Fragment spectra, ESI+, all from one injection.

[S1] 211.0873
S (50-100%): 211.086 [C13H11N2O+ precursor], 197.070 [C12H9N2O+ (CH2 lost)], 168.068. M (10-50%): 198.077, 196.063, 183.091 [C12H11N2+ (CO lost)], 169.073. W (0-10%): 193.073, 184.096, 182.084, 181.076 [C12H9N2+ (CH2O lost)], 179.056, 171.063, 170.073, 167.060, 156.074.
Assignment: Likely Pyocyanin, C[n+]1c2ccccc2nc2c([O-])cccc21 (C13H10N2O, [M+H]+). (p = 0.87). It comes off at 114 s.
Possible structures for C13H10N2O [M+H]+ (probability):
- Pyocyanin, C[n+]1c2ccccc2nc2c([O-])cccc21 0.87
- not listed 0.13

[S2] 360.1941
S (50-100%): 229.154 [C11H21N2O3+]. M (10-50%): 230.155, 183.151 [C10H19N2O+]. W (0-10%): 360.190, 342.167, 263.142, 217.130, 215.132, 203.109 [C10H19O2S+], 201.112 [C10H17O4+], 181.099, 167.151, 162.089, 157.071, 131.057, 125.077, 120.081 [C8H10N+], 117.083, 116.078, 112.109, 104.050 [C7H6N+], 70.068.
Assignment: Tentative composition C16H30N3O4S+. A better scan would help confirm this. (p = 0.65). It comes off at 139 s.
Possible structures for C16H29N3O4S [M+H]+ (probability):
- Met-Pro-Ile, CCC(C)C(NC(=O)C1CCCN1C(=O)C(N)CCSC)C(=O)O 0.21
- Met-Pro-Leu, CSCCC(N)C(=O)N1CCCC1C(=O)NC(CC(C)C)C(=O)O 0.06
- not listed 0.73

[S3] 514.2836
S (50-100%): 415.214 [C18H31N4O7+ (C5H9NO lost)], 284.125 [C12H18N3O5+]. M (10-50%): 416.216, 384.190, 383.203, 355.190, 285.127, 256.126, 244.140 [C9H18N5O3+], 243.136, 229.148, 205.085 [C12H13O3+], 197.133 [C15H17+], 187.068, 169.130, 159.075 [C6H11N2O3+], 155.078, 147.076 [C5H11N2O3+], 127.082, 102.053. W (0-10%): 494.546, 266.114.
Assignment: C23H40N5O8+; most likely C23H39N5O8 as [M+H]+. No structure assigned. A better scan would help confirm this. (p = 0.89). It comes off at 137 s.

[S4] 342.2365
S (50-100%): 229.153 [C11H21N2O3+]. M (10-50%): 230.153 [C15H20NO+], 183.152. W (0-10%): 322.084, 303.075, 279.122, 239.076, 227.174 [C12H23N2O2+], 219.053, 213.104, 188.065 [C6H10N3O4+], 175.089 [C10H11N2O+], 171.063, 160.034 [C4H6N3O4+], 157.065 [C11H9O+], 155.090, 133.962, 125.984, 116.071 [C5H10NO2+], 112.994, 110.060 [C6H8NO+], 87.095.
Assignment: The ion is C17H32N3O4+. A better scan would help confirm this. (p = 0.92). It comes off at 145 s.
Possible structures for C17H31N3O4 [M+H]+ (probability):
- diprotin A, CCC(C)C(N)C(=O)N1CCCC1C(=O)NC(C(=O)O)C(C)CC 0.16
- CCC(C)C(N)C(=O)N1CCC(C(=O)NC(C(=O)O)C(C)C)CC1 0.05
- CC(C)CC(N)C(=O)N1CCC(C(=O)NC(C(=O)O)C(C)C)CC1 0.03
- not listed 0.76

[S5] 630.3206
S (50-100%): 244.131. M (10-50%): 630.329 [C30H44N7O8+ precursor], 391.199, 387.198, 369.190, 147.074, 129.099. W (0-10%): 392.196, 384.165, 354.791, 309.197 [C20H25N2O+], 246.134, 245.134, 243.129 [C6H19N4O6+], 241.135 [C15H17N2O+], 240.127 [C13H14N5+], 229.143, 227.099 [C5H15N4O6+], 226.112 [C5H16N5O5+], 173.126, 120.081 [C8H10N+], 111.092 [C6H11N2+].
Assignment: C30H44N7O8+; most likely C30H43N7O8 as [M+H]+. No structure assigned. A better scan would help confirm this. (p = 0.75). It comes off at 138 s.
Possible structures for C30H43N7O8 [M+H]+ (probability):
- NCCCCC(NC(=O)C1CCC(=O)N1)C(=O)NC(Cc1ccccc1)C(=O)N1CCCC1C(=O)NC(CCC(N)=O)C(=O)O (in silico) 0.16
- not listed 0.84

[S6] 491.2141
S (50-100%): 229.156 [C11H21N2O3+], 182.045 [C8H8NO4+]. M (10-50%): 341.173, 263.068, 246.040, 244.132, 241.086, 230.158, 229.071, 218.133 [C9H20N3OS+], 217.136 [C10H21N2OS+], 203.059, 199.081, 197.126 [C5H17N4O4+], 183.149 [C10H19N2O+], 183.055, 176.043, 171.076 [C7H11N2O3+], 164.034 [C8H6NO3+], 147.075 [C5H11N2O3+], 101.025 [C4H5O3+]. W (0-10%): 70.062.
Assignment: C20H35N4O8S+; most likely C20H34N4O8S as [M+H]+. No structure assigned. A better scan would help confirm this. (p = 0.81). It comes off at 121 s.

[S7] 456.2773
S (50-100%): 357.212 [C16H29N4O5+ (C5H9NO lost)], 260.158 [C11H22N3O4+], 243.131, 242.150 [C11H20N3O3+], 226.117 [C10H16N3O3+]. M (10-50%): 360.190, 358.212, 340.191, 282.840, 263.137, 247.122 [C17H15N2+], 245.127, 236.128 [C13H18NO3+], 213.120 [C5H17N4O5+], 211.141 [C6H19N4O4+], 198.124 [C9H16N3O2+], 197.130 [C10H17N2O2+], 169.131, 132.101 [C6H14NO2+], 126.056 [C6H8NO2+], 115.091, 70.062.
Assignment: C21H38N5O6+; most likely C21H37N5O6 as [M+H]+. No structure assigned. (p = 0.79). It comes off at 145 s.
Possible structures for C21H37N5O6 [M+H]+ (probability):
- CC(C)CC(NC(=O)C(CCC(N)=O)NC(=O)C1CCCN1C(=O)C(N)C(C)C)C(=O)O (in silico) 0.07
- CCC(C)C(NC(=O)C(CCC(N)=O)NC(=O)C1CCCN1C(=O)C(N)C(C)C)C(=O)O (in silico) 0.04
- not listed 0.89

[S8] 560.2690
S (50-100%): 245.114 [C10H17N2O5+]. M (10-50%): 169.098 [C8H13N2O2+], 141.101, 120.079 [C8H10N+]. W (0-10%): 392.178, 316.163, 246.117, 227.107, 217.131 [C8H17N4O3+], 170.097 [C12H12N+], 70.063.
Assignment: [M+H]+ of C27H37N5O8; probably CC(N)C(=O)N1CCCC1C(=O)NC(Cc1ccccc1)C(=O)N1CCCC1C(=O)NC(CCC(=O)O)C(=O)O or a near isomer. Likely class: Polypeptides. (p = 0.76). It comes off at 145 s.
Possible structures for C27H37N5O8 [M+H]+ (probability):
- CC(N)C(=O)N1CCCC1C(=O)NC(Cc1ccccc1)C(=O)N1CCCC1C(=O)NC(CCC(=O)O)C(=O)O 0.76
- not listed 0.24

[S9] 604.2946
S (50-100%): 489.232 [C24H33N4O7+], 360.191, 326.170, 261.122, 227.103 [C10H15N2O4+], 197.127, 169.131. M (10-50%): 490.230, 461.233 [C24H33N2O7+], 441.234, 342.180, 328.171, 327.171, 262.131, 247.120, 245.118 [C15H17O3+], 233.129 [C13H17N2O2+], 229.114 [C5H17N4O6+], 228.101 [C14H14NO2+], 136.073, 116.071 [C5H10NO2+]. W (0-10%): 604.299 [C29H42N5O9+ precursor].
Assignment: [M+H]+ of C29H41N5O9; probably beta-casochemotide-1, CC(C)C(NC(=O)C1CCCN1C(=O)C(N)Cc1ccc(O)cc1)C(=O)NC(CCC(=O)O)C(=O)N1CCCC1C(=O)O or a near isomer. (p = 0.72). It comes off at 139 s.
Possible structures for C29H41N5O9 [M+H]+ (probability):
- beta-casochemotide-1, CC(C)C(NC(=O)C1CCCN1C(=O)C(N)Cc1ccc(O)cc1)C(=O)NC(CCC(=O)O)C(=O)N1CCCC1C(=O)O 0.72
- not listed 0.28

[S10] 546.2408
S (50-100%): 332.145. M (10-50%): 331.162, 316.187, 235.091 [C8H15N2O6+], 230.113 [C9H16N3O4+], 216.150 [C13H18N3+], 215.134, 187.108 [C8H15N2O3+], 185.090, 157.100 [C12H13+]. W (0-10%): 333.148, 299.082, 296.111, 229.114 [C5H17N4O6+], 203.106 [C13H15O2+], 185.173, 148.059, 142.086 [C7H12NO2+], 133.056, 127.088 [C6H11N2O+], 115.084, 70.067.
Assignment: C22H36N5O11+; most likely C22H35N5O11 as [M+H]+. No structure assigned. A better scan would help confirm this. (p = 0.87). It comes off at 112 s.
Possible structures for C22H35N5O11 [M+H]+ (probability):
- CC(C)C(NC(=O)C(N)CC(=O)O)C(=O)N1CCCC1C(=O)NC(CO)C(=O)NC(CCC(=O)O)C(=O)O (in silico) 0.17
- not listed 0.83

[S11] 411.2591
S (50-100%): 213.123 [C10H17N2O3+]. M (10-50%): 214.130, 171.150 [C9H19N2O+]. W (0-10%): 116.070 [C5H10NO2+], 70.063.
Assignment: [M+H]+ of C20H34N4O5; probably CC(C)C(N)C(=O)NC(C(=O)N1CCCC1C(=O)N1CCCC1C(=O)O)C(C)C or a near isomer. Likely class: Polypeptides. (p = 0.75). It comes off at 122 s.
Possible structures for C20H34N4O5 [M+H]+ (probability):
- CC(C)C(N)C(=O)NC(C(=O)N1CCCC1C(=O)N1CCCC1C(=O)O)C(C)C 0.75
- not listed 0.25

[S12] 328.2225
S (50-100%): 229.155 [C11H21N2O3+ (C5H9NO lost)]. M (10-50%): 322.193, 321.192, 276.167, 230.157, 226.120 [C10H16N3O3+], 225.132, 215.143 [C15H19O+], 213.130 [C15H17O+], 208.108, 183.151 [C10H19N2O+], 181.098 [C9H13N2O2+], 169.132 [C9H17N2O+], 160.050 [C8H6N3O+], 70.064 [C4H8N+]. W (0-10%): 298.157, 296.162, 275.185, 209.095, 180.115, 115.084, 86.095 [C5H12N+].
Assignment: Tentative composition C16H30N3O4+. (p = 0.58). It comes off at 133 s.
Possible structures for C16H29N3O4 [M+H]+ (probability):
- Diprotin B, CC(C)CC(NC(=O)C1CCCN1C(=O)C(N)C(C)C)C(=O)O 0.22
- CCC(C)C(NC(=O)C1CCCN1C(=O)C(N)C(C)C)C(=O)O 0.09
- not listed 0.69

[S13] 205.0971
S (50-100%): 146.059 [C9H8NO+ (C2H5NO lost)], 143.073, 118.064 [C8H8N+ (C3H5NO2 lost)]. M (10-50%): 188.064, 159.089, 147.058, 144.077, 142.064 [C10H8N+ (CH5NO2 lost)], 132.079 [C9H10N+ (C2H3NO2 lost)], 131.078, 119.070, 117.056, 115.055 [C9H7+ (C2H6N2O2 lost)], 91.054 [C7H7+]. W (0-10%): 189.080, 160.094, 140.042, 135.056 [C7H7N2O+ (C4H6O lost)], 133.080, 130.062, 116.060, 58.007.
Assignment: Likely Tryptophan, NC(Cc1c[nH]c2ccccc12)C(=O)O (C11H12N2O2, [M+H]+). (p = 0.70). It comes off at 106 s.
Possible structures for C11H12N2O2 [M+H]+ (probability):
- Tryptophan, NC(Cc1c[nH]c2ccccc12)C(=O)O 0.70
- not listed 0.30

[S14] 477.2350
S (50-100%): 229.153 [C11H21N2O3+]. M (10-50%): 329.181, 294.153, 267.041 [C6H11N4O6S+], 249.092, 233.115, 230.152, 217.109, 214.056, 185.087, 181.102, 151.058 [C9H11S+]. W (0-10%): 369.204, 296.113, 250.100, 247.105, 215.142 [C15H19O+], 201.124 [C9H17N2O3+], 185.173, 162.040 [C5H8NO5+], 144.076 [C5H10N3O2+], 139.086 [C7H11N2O+].
Assignment: Tentative composition C20H37N4O7S+. A better scan would help confirm this. (p = 0.66). It comes off at 125 s.

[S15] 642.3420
S (50-100%): 472.237, 355.161, 226.120. M (10-50%): 473.239, 415.220, 412.193, 375.189, 357.169, 356.156, 342.195, 330.177, 313.163, 312.153, 294.131, 266.149 [C13H20N3O3+], 229.122, 209.094, 201.122 [C9H17N2O3+], 199.130 [C7H15N6O+], 199.069, 198.130, 117.069 [C9H9+].
Assignment: Tentative composition C28H48N7O10+. A better scan would help confirm this. (p = 0.70). It comes off at 146 s.

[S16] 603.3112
S (50-100%): 244.130 [C10H18N3O4+]. M (10-50%): 407.187, 245.132, 197.130 [C10H17N2O2+]. W (0-10%): 603.315 [C29H43N6O8+ precursor], 504.246 [C24H34N5O7+ (C5H9NO lost)], 360.188, 261.123 [C14H17N2O3+], 233.129 [C13H17N2O2+], 227.109, 198.124 [C9H16N3O2+], 169.132 [C9H17N2O+], 153.135, 147.075, 136.080, 70.062.
Assignment: [M+H]+ of C29H42N6O8; probably CC(C)C(N)C(=O)N1CCCC1C(=O)NC(Cc1ccc(O)cc1)C(=O)N1CCCC1C(=O)NC(CCC(N)=O)C(=O)O or a near isomer. (p = 0.76). It comes off at 129 s.
Possible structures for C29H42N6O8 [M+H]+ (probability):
- CC(C)C(N)C(=O)N1CCCC1C(=O)NC(Cc1ccc(O)cc1)C(=O)N1CCCC1C(=O)NC(CCC(N)=O)C(=O)O 0.76
- not listed 0.24

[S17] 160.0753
S (50-100%): 160.076 [C10H10NO+ precursor]. M (10-50%): 117.057, 115.051. W (0-10%): 145.049, 144.045 [C9H6NO+ (CH4 lost)], 132.043 [C8H6NO+ (C2H4 lost)], 119.070, 105.043, 103.053 [C8H7+ (C2H3NO lost)], 95.049 [C6H7O+ (C4H3N lost)], 90.034 [C6H4N+ (C4H6O lost)], 77.035.
Assignment: C10H10NO+; most likely C10H9NO as [M+H]+. No structure assigned. A better scan would help confirm this. (p = 0.73). It comes off at 127 s.
Possible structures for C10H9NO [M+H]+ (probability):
- Hydroxymethylquinoline, Cc1cc(O)c2ccccc2n1 0.25
- not listed 0.75

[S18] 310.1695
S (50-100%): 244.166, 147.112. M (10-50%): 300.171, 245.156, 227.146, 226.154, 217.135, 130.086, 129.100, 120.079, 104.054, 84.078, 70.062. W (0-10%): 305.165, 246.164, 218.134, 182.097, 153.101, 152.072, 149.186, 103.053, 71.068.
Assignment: Tentative composition C19H21FN3+. A better scan would help confirm this. Much of the strong signal is not assigned to this ion. It comes off at 143 s.

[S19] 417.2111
S (50-100%): 155.083 [C7H11N2O2+], 127.087 [C6H11N2O+]. M (10-50%): 274.150, 217.132 [C13H17N2O+], 156.084, 120.082 [C8H10N+], 116.071 [C5H10NO2+]. W (0-10%): 382.182, 327.080, 310.162 [C16H24NO5+], 270.185 [C18H24NO+], 263.144 [C19H19O+], 256.145 [C15H18N3O+], 245.131, 231.107 [C8H15N4O4+], 201.107, 148.082, 138.043, 137.064, 132.101, 102.053, 70.062.
Assignment: Tentative composition C21H29N4O5+. A better scan would help confirm this. (p = 0.69). It comes off at 149 s.
Possible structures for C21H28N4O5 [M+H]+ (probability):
- NC(Cc1ccccc1)C(=O)N1CCCC1C(=O)NCC(=O)N1CCCC1C(=O)O 0.20
- NCC(=O)N1CCCC1C(=O)NC(Cc1ccccc1)C(=O)N1CCCC1C(=O)O (in silico) 0.04
- not listed 0.76

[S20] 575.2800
S (50-100%): 428.212, 331.161, 217.133 [C13H17N2O+]. M (10-50%): 429.217, 332.160, 314.147, 245.128 [C14H17N2O2+], 234.111 [C13H16NO3+], 226.118 [C10H16N3O3+], 218.143, 216.101 [C13H14NO2+], 120.081 [C8H10N+]. W (0-10%): 342.182, 323.161, 230.114 [C9H16N3O4+], 201.141, 195.114 [C10H15N2O2+], 170.109, 157.060 [C6H9N2O3+], 127.083, 126.049, 98.055.
Assignment: [M+H]+ of C27H38N6O8; probably NC(=O)CCC(NC(=O)C1CCCN1C(=O)C1CCCN1C(=O)C(N)Cc1ccccc1)C(=O)NC(CO)C(=O)O or a near isomer. (p = 0.73). It comes off at 141 s.
Possible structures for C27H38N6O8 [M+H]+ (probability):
- NC(=O)CCC(NC(=O)C1CCCN1C(=O)C1CCCN1C(=O)C(N)Cc1ccccc1)C(=O)NC(CO)C(=O)O 0.73
- not listed 0.27

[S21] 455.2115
S (50-100%): 215.139 [C10H19N2O3+]. M (10-50%): 245.115, 169.136, 167.083 [C8H11N2O2+], 84.040. W (0-10%): 419.251, 338.131 [C15H20N3O6+], 314.205 [C15H28N3O4+], 228.097 [C9H14N3O4+], 226.166, 223.071 [C10H11N2O4+], 217.121 [C14H17O2+], 216.146, 214.121, 209.121, 181.093 [C4H13N4O4+], 159.092 [C10H11N2+], 144.084, 130.051 [C5H8NO3+], 95.068, 82.054, 70.063.
Assignment: C20H31N4O8+; most likely C20H30N4O8 as [M+H]+. No structure assigned. A better scan would help confirm this. (p = 0.72). It comes off at 127 s.
Possible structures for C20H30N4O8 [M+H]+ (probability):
- CC(C)C(NC(=O)C1CCCN1C(=O)C(CCC(=O)O)NC(=O)C1CCC(=O)N1)C(=O)O (in silico) 0.16
- not listed 0.84

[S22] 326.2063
S (50-100%): 213.123 [C10H17N2O3+]. M (10-50%): 321.188, 214.127, 183.148 [C10H19N2O+], 181.094, 172.040 [C10H6NO2+], 116.071 [C5H10NO2+], 86.093, 70.062. W (0-10%): 253.083, 239.046, 229.157, 227.097, 215.127, 190.033, 184.151, 178.095, 169.126, 166.076, 159.063, 154.099, 69.073.
Assignment: Tentative composition C16H28N3O4+. (p = 0.56). It comes off at 125 s.
Possible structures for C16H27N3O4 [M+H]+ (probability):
- Ile-Pro-Pro, CCC(C)C(N)C(=O)N1CCCC1C(=O)N1CCCC1C(=O)O 0.39
- Leu-Pro-Pro, CC(C)CC(N)C(=O)N1CCCC1C(=O)N1CCCC1C(=O)O 0.10
- not listed 0.51

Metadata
Sample origin: Pseudomonas aeruginosa
Acquired on: microTOF LC
Study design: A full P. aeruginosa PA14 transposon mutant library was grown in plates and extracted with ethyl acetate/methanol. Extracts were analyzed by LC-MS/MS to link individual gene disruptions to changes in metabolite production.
Strain: PA14
Extract: ethyl acetate/methanol
Genotype: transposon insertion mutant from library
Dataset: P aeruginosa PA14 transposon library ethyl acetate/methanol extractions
